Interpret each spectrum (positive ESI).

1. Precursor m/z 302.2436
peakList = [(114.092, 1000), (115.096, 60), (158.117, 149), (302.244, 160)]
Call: Formula candidates: C15H32N3O3+ 0.52. If right, neutral C15H31N3O3, [M+H]+. Assuming C15H32N3O3+: main product ions: 158.117 C8H16NO2+, 114.092 C6H12NO+. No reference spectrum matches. Retention 71 s.

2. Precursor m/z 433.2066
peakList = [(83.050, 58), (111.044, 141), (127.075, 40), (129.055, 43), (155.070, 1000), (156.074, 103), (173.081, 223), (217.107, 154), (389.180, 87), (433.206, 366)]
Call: Tentatively 1,4,7,14,17,20-hexaoxacyclohexacosane-8,13,21,26-tetrone, O=C1CCCCC(=O)OCCOCCOC(=O)CCCCC(=O)OCCOCCO1 (C20H32O10, [M+H]+). (p = 0.67). Retention 72 s.
Chance of each structure for C20H32O10 [M+H]+: 1,4,7,14,17,20-hexaoxacyclohexacosane-8,13,21,26-tetrone, O=C1CCCCC(=O)OCCOCCOC(=O)CCCCC(=O)OCCOCCO1, p=0.67; not listed, p=0.33
Fragment ions: 433.206: C20H33O10+ precursor; 389.180: C18H29O9+ loss of C2H4O; 217.107: C10H17O5+; 173.081: C8H13O4+; 129.055: C6H9O3+; 127.075: C7H11O2+; 111.044: C6H7O2+; 83.050: C5H7O+

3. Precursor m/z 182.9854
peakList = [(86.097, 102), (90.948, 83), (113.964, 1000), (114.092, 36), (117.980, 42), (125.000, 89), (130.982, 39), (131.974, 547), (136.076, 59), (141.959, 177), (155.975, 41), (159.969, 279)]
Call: Likely inorganic or metal-containing ion. (p = 0.80). Retention 73 s.

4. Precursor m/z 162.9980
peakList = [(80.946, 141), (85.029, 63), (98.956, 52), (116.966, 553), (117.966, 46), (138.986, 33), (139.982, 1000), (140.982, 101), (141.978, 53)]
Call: Likely inorganic or metal-containing ion. (p = 0.80). Retention 73 s.

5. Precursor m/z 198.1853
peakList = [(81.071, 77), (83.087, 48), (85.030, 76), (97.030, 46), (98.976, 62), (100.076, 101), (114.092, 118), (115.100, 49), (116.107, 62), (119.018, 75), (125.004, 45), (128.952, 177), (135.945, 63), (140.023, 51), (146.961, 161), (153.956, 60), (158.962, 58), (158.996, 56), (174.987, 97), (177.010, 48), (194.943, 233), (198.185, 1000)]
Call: Best ion formula, uncertain: C12H24NO+. Retention 75 s.

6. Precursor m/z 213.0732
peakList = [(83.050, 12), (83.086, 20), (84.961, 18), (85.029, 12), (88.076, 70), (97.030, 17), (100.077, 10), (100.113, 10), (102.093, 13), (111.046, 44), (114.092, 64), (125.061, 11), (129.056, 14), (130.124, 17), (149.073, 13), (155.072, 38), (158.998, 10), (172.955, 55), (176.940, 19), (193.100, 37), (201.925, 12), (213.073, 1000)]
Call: Best ion formula, uncertain: C8H14NaO5+. A better scan would help confirm this. Retention 76 s.

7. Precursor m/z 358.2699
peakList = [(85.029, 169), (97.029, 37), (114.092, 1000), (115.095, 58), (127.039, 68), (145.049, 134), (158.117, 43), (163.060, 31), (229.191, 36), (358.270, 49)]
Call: Formula candidates: C18H36N3O4+ 0.74. If right, neutral C18H35N3O4, [M+H]+. Assuming C18H36N3O4+: peaks explained: 158.117 C8H16NO2+, 145.049 C6H9O4+, 127.039 C6H7O3+, 114.092 C6H12NO+, 85.029 C4H5O2+. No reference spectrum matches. Retention 76 s.

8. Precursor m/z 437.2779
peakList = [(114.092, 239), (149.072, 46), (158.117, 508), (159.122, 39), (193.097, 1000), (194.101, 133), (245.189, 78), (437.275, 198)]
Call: Best ion formula, uncertain: C22H37N4O5+. (p = 0.61). Retention 76 s.
Fragment ions: 437.275: C22H37N4O5+ precursor; 193.097: C10H13N2O2+; 158.117: C8H16NO2+; 149.072: C8H9N2O+; 114.092: C6H12NO+

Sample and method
Source: Homo sapiens
Instrument: Q Exactive
Study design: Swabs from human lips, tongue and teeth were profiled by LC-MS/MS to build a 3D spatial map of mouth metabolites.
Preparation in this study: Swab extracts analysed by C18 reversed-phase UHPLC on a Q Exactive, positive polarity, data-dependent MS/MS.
Material: mouth swab
Method: C18 RP-UHPLC, Q Exactive, positive mode
Title: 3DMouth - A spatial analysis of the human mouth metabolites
Tags: Human, Swab, Mouth, Teeth
